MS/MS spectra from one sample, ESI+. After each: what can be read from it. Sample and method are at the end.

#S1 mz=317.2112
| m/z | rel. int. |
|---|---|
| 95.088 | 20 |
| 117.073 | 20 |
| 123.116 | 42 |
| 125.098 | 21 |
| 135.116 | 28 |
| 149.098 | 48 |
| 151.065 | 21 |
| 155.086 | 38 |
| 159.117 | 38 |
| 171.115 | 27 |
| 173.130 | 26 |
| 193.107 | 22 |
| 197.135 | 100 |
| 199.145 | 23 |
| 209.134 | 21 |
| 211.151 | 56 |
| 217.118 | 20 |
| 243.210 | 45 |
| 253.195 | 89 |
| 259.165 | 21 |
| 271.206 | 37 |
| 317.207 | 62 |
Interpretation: The ion is C20H29O3+. It comes off at 283 s.

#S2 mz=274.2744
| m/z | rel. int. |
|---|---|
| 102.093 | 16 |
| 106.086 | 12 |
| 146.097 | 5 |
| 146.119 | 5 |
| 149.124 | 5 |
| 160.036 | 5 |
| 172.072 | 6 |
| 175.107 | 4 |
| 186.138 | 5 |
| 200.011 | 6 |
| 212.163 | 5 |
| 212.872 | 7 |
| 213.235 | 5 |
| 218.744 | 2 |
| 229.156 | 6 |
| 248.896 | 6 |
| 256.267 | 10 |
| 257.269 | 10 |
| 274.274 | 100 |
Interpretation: Tentative composition C16H36NO2+. It comes off at 295 s.

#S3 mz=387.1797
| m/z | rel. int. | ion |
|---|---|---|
| 103.054 | 11 | C8H7+ |
| 104.060 | 4 |  |
| 105.070 | 100 | C8H9+ |
| 105.117 | 6 |  |
| 106.075 | 17 |  |
| 107.075 | 6 |  |
| 111.045 | 4 |  |
| 121.063 | 21 | C8H9O+ |
| 123.124 | 4 |  |
| 145.045 | 4 |  |
| 145.098 | 5 |  |
| 147.068 | 4 |  |
| 151.076 | 4 | C9H11O2+ |
| 174.073 | 4 |  |
| 245.235 | 4 |  |
| 249.017 | 6 |  |
| 253.199 | 4 |  |
| 257.178 | 4 |  |
| 306.216 | 6 |  |
| 309.037 | 4 |  |
| 339.143 | 4 |  |
| 343.181 | 4 |  |
Interpretation: Likely formula C22H26O6 ([M+H]+, ion C22H27O6+). (p = 0.78). It comes off at 299 s.
Structure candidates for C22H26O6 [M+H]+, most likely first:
Cc1ccc(C2OC3COC(c4ccc(C)cc4)OC3C(C(O)CO)O2)cc1 0.48
Cc1ccc(C2OC3COC(c4ccccc4C)OC3C(C(O)CO)O2)cc1 0.04
other 0.48

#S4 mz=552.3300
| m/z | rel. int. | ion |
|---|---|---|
| 104.107 | 19 | C5H14NO+ |
| 184.074 | 100 |  |
| 184.165 | 8 |  |
| 185.046 | 5 |  |
| 197.136 | 6 |  |
| 211.147 | 6 | C16H19+ |
| 213.124 | 6 | C8H22O4P+ |
| 275.170 | 5 |  |
| 293.010 | 5 |  |
| 294.190 | 6 | C13H28NO6+ |
| 363.094 | 8 |  |
| 381.165 | 5 | C16H30O8P+ |
| 433.164 | 7 |  |
| 446.235 | 9 |  |
| 464.246 | 8 |  |
| 465.248 | 12 |  |
| 467.284 | 5 |  |
| 479.142 | 6 |  |
| 481.295 | 6 |  |
| 495.347 | 5 |  |
| 510.204 | 6 |  |
| 511.329 | 9 |  |
Interpretation: The ion is C26H51NO9P+. This scan alone may not settle the call. (p = 0.95). It comes off at 301 s.

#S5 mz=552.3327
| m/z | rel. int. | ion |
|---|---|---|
| 104.113 | 12 |  |
| 125.000 | 9 | C2H6O4P+ |
| 184.073 | 100 | C5H15NO4P+ |
| 187.148 | 8 | C14H19+ |
| 189.085 | 11 |  |
| 208.084 | 11 |  |
| 231.140 | 12 |  |
| 245.078 | 8 | C7H18O7P+ |
| 282.066 | 8 |  |
| 287.208 | 11 |  |
| 288.805 | 10 |  |
| 291.142 | 8 |  |
| 312.010 | 8 |  |
| 329.190 | 9 |  |
| 355.269 | 10 |  |
| 391.985 | 8 |  |
| 436.239 | 9 |  |
| 465.238 | 26 |  |
| 474.158 | 9 |  |
| 491.278 | 9 | C24H44O8P+ (C2H7NO lost) |
| 493.067 | 10 |  |
| 550.799 | 10 |  |
Interpretation: The ion is C26H51NO9P+. This scan alone may not settle the call. (p = 0.92). It comes off at 302 s.

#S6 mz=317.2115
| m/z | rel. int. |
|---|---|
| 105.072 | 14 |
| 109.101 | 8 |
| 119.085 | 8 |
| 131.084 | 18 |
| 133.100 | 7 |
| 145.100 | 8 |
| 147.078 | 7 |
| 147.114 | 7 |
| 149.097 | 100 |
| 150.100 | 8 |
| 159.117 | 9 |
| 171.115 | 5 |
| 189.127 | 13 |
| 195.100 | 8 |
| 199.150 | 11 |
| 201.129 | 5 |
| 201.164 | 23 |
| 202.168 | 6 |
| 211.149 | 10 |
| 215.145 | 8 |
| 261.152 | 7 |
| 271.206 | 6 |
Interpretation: Likely formula C20H28O3 ([M+H]+, ion C20H29O3+). It comes off at 312 s.

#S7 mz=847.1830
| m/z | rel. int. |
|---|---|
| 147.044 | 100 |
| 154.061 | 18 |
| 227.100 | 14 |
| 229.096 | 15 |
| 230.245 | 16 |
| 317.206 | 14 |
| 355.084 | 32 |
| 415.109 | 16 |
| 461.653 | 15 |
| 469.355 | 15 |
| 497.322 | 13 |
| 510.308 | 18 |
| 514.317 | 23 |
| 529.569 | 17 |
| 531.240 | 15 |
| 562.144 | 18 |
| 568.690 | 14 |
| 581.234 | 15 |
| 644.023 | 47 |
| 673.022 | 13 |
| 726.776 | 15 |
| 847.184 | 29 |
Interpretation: The ion is C43H36NaO17+. This scan alone may not settle the call. It comes off at 318 s.

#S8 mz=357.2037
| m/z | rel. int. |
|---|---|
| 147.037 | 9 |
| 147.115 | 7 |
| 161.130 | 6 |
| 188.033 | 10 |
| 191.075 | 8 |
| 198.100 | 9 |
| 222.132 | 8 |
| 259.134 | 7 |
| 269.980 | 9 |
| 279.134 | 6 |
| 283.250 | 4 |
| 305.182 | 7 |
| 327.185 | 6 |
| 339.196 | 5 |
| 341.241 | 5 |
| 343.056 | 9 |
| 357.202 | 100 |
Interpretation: Tentative composition C20H30NaO4+. This ion alone may not settle the call. It comes off at 320 s.

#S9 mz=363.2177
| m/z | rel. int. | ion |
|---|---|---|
| 105.071 | 59 | C8H9+ |
| 106.072 | 26 |  |
| 133.112 | 23 |  |
| 149.124 | 24 |  |
| 153.097 | 19 |  |
| 155.086 | 23 | C12H11+ |
| 169.099 | 54 | C13H13+ |
| 183.116 | 65 | C14H15+ |
| 197.132 | 71 | C15H17+ |
| 217.067 | 22 |  |
| 225.166 | 21 |  |
| 239.182 | 50 |  |
| 240.183 | 19 |  |
| 241.193 | 54 | C18H25+ |
| 243.174 | 100 | C17H23O+ |
| 244.177 | 44 |  |
| 267.174 | 22 | C19H23O+ (C2H8O4 lost) |
| 285.182 | 83 | C19H25O2+ (C2H6O3 lost) |
| 286.181 | 20 |  |
| 299.210 | 31 |  |
| 317.210 | 34 | C20H29O3+ (CH2O2 lost) |
| 341.234 | 23 |  |
Interpretation: Likely formula C21H30O5 ([M+H]+, ion C21H31O5+). (p = 0.82). It comes off at 321 s.

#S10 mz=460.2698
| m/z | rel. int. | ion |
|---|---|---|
| 103.055 | 9 |  |
| 107.085 | 9 | C8H11+ |
| 111.043 | 14 | C6H7O2+ |
| 119.061 | 10 |  |
| 119.086 | 100 | C9H11+ |
| 121.103 | 9 |  |
| 123.076 | 9 |  |
| 129.047 | 11 |  |
| 135.090 | 10 |  |
| 136.082 | 12 |  |
| 155.070 | 15 | C8H11O3+ |
| 161.097 | 10 | C11H13O+ |
| 165.090 | 9 | C10H13O2+ |
| 191.033 | 10 | C10H7O4+ |
| 199.151 | 9 |  |
| 219.178 | 11 |  |
| 227.131 | 14 |  |
| 284.174 | 9 |  |
| 304.158 | 9 |  |
| 311.211 | 9 |  |
| 395.182 | 9 |  |
| 445.249 | 12 |  |
Interpretation: The ion is C26H38NO6+. This scan alone may not settle the call. (p = 0.97). It comes off at 326 s.

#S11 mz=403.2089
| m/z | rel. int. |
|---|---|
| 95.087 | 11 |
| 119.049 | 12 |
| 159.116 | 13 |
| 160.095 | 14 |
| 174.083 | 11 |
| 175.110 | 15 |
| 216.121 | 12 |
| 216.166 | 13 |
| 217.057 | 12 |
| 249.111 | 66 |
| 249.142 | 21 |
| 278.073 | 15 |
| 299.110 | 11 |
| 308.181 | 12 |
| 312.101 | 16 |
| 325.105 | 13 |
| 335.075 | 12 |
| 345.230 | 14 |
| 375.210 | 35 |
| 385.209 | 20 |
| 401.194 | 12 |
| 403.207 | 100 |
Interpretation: Tentative composition C21H32NaO6+. It comes off at 328 s.

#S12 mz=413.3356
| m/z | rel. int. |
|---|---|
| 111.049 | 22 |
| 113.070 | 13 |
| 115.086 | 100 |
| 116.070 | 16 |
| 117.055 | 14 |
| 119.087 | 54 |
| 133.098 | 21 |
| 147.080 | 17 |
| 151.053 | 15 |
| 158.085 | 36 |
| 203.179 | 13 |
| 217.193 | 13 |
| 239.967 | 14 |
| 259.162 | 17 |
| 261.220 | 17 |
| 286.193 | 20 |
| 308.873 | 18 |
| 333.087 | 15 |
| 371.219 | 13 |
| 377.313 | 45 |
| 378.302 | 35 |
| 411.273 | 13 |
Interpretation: Neutral losses: 2 H2O to 377.313. Low-mass fragments fit 116.070 C5H10NO2+, 115.086 C5H11N2O+. Formula: undetermined. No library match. It comes off at 330 s.

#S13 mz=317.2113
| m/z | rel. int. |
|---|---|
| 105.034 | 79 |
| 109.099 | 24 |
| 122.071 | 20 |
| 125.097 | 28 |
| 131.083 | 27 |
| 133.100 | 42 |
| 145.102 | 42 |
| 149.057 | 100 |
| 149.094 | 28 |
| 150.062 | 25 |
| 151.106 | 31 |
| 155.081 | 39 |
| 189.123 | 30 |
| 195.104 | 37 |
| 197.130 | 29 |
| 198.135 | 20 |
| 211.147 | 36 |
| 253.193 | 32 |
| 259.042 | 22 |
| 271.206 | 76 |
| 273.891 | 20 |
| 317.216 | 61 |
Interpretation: Neutral losses: CH2O2 to 271.206. Low-mass fragments fit 145.102 C11H13+, 125.097 C8H13O+. Formula: undetermined. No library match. It comes off at 340 s.

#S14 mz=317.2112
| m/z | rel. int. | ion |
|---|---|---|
| 107.087 | 18 |  |
| 121.100 | 29 | C9H13+ |
| 133.100 | 30 | C10H13+ |
| 135.117 | 37 | C10H15+ |
| 143.086 | 20 | C11H11+ |
| 145.102 | 20 | C11H13+ |
| 147.082 | 19 |  |
| 149.095 | 80 | C10H13O+ |
| 150.104 | 27 |  |
| 155.088 | 28 |  |
| 159.114 | 16 |  |
| 163.111 | 26 | C11H15O+ |
| 187.113 | 21 | C13H15O+ |
| 197.131 | 50 | C15H17+ |
| 199.152 | 17 |  |
| 211.149 | 31 | C16H19+ |
| 212.147 | 18 |  |
| 215.149 | 22 |  |
| 253.194 | 100 | C19H25+ (CH2O2 + H2O lost) |
| 254.199 | 27 |  |
| 271.200 | 38 |  |
| 317.208 | 74 | C20H29O3+ (precursor) |
Interpretation: Likely formula C20H28O3 ([M+H]+, ion C20H29O3+). Class: Prenol lipids. (p = 0.84). It comes off at 344 s.
Structure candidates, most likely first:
C=C1C(=O)C23CCC4C(C)(C(=O)O)CCCC4(C)C2CCC1C3 as [M+H]+ 0.04
C=C1C(=O)C23CCC1CC2C1(C)CCCC(C)(C(=O)O)C1CC3 as [M+H]+ 0.04
CC(C)c1ccc2c(c1)C(O)CC1C(C)(C(=O)O)CCCC21C as [M+H]+ 0.04
CC(C)C1(O)C=C2C(=O)CC3C(C)(C(=O)O)CCCC3(C)C2CC1 as [M+H-H2O]+ 0.03
C=CC1(C)CC2CCC3C(C)(C(=O)O)CCCC3(C)C2=CC1=O as [M+H]+ 0.03
other 0.82

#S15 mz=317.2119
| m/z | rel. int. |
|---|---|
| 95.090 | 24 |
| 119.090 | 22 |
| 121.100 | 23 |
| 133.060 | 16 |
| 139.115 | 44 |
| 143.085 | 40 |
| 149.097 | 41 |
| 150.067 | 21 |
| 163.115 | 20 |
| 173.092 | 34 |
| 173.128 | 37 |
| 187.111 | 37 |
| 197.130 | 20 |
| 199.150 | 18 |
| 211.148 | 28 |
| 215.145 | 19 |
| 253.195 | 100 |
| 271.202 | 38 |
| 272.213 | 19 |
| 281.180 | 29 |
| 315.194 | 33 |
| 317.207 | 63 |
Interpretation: Neutral losses: CH2O2 + H2O to 253.195. Low-mass fragments fit 143.085 C11H11+. Formula: undetermined. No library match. It comes off at 345 s.

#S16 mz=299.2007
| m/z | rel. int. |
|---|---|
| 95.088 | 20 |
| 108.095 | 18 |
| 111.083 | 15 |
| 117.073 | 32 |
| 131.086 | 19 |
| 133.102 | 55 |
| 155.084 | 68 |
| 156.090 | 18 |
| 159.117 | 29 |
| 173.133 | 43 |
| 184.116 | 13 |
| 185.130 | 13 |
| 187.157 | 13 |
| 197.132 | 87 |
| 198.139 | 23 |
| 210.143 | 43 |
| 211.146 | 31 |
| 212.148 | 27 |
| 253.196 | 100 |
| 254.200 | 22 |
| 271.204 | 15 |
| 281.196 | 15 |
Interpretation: Likely formula C20H26O2 ([M+H]+, ion C20H27O2+). Some main peaks are unassigned, so the spectrum may be mixed. It comes off at 345 s.

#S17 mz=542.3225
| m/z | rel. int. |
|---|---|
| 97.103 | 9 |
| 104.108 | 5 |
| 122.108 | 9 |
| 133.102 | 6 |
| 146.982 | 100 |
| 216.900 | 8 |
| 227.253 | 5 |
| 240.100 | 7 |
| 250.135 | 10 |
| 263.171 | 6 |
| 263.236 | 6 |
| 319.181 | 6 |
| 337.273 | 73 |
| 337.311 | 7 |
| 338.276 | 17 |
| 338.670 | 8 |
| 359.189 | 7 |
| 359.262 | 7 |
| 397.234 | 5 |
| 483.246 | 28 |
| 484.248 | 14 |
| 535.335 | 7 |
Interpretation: Tentative composition C28H49NO7P+. It comes off at 346 s.

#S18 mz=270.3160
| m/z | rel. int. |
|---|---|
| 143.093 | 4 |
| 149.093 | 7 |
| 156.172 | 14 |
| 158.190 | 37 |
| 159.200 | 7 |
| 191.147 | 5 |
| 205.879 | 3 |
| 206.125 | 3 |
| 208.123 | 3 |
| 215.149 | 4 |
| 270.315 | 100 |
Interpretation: Tentative composition C18H40N+. It comes off at 346 s.

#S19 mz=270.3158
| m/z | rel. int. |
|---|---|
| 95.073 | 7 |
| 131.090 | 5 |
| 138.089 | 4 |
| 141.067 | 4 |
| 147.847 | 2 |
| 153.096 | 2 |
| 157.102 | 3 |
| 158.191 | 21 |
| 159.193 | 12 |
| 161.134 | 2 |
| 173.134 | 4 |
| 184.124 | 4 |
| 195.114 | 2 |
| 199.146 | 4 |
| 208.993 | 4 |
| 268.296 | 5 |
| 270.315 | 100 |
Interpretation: Tentative composition C18H40N+. It comes off at 348 s.

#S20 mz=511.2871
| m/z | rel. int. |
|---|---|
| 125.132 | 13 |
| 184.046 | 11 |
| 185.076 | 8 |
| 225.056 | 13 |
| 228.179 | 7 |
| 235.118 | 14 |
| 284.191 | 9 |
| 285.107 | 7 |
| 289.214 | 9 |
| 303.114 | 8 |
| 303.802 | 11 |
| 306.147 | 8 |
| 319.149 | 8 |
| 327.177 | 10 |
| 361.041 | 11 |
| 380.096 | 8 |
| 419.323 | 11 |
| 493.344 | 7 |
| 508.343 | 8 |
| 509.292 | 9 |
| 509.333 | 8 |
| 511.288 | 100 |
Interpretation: Tentative composition C25H44NaO9+. This ion alone may not settle the call. It comes off at 348 s.

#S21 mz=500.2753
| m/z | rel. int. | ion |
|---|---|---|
| 134.102 | 6 |  |
| 143.107 | 9 | C8H15O2+ |
| 175.151 | 6 |  |
| 195.003 | 23 | C3H9NaO6P+ |
| 195.115 | 6 |  |
| 213.078 | 6 |  |
| 259.210 | 7 |  |
| 337.212 | 10 |  |
| 337.274 | 25 | C21H37O3+ |
| 338.264 | 9 | C18H37NNaO3+ |
| 367.168 | 8 |  |
| 377.265 | 14 | C21H38NaO4+ |
| 378.265 | 6 |  |
| 384.201 | 7 |  |
| 439.216 | 12 |  |
| 439.308 | 6 |  |
| 441.269 | 7 |  |
| 455.174 | 7 |  |
| 457.231 | 100 | C21H39NaO7P+ (C2H5N lost) |
| 458.234 | 26 |  |
| 459.240 | 9 |  |
| 473.186 | 6 |  |
Interpretation: Tentatively the lipid LPE 18:2 (C23H44NO7P, [M+Na]+). (p = 0.58). It comes off at 349 s.

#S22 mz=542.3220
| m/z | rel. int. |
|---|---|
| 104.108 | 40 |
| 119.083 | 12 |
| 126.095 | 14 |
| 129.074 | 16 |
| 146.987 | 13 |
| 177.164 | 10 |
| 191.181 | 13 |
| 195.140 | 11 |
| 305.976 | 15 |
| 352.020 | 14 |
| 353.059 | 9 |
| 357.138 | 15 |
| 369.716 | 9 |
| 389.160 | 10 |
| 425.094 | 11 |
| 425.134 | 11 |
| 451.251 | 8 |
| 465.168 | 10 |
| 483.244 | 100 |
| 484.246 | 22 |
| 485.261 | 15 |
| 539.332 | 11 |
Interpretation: Tentative composition C28H49NO7P+. Some main peaks are unassigned, so the spectrum may be mixed. It comes off at 352 s.

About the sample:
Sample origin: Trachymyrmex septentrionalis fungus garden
Acquired on: maXis
Extract: DCM:MeOH 2:1
Method: C18 UHPLC, maXis Q-TOF ESI
Material: fungus garden
Title: 20180213 NSF FGA metadata MassIVE
Tags: Fungus-growing Ants, Trachymyrmex septentrionalis
Repository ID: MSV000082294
